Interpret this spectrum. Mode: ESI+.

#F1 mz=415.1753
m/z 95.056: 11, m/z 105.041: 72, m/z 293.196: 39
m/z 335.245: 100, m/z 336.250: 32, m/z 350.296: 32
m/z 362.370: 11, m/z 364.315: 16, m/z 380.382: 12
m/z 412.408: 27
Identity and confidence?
Not annotated. Observed at 274 s.

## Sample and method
Source: Moorena bouillonii
Acquired on: impact HD
Latitude and longitude as deposited: 13.44 N, 144.64 E
Extract: dichloromethane-methanol (2:1)
Material: cyanobacterial biomass
Shrimp association: shrimp
Setting: Guam
Project: Moorena bouillonii extracts
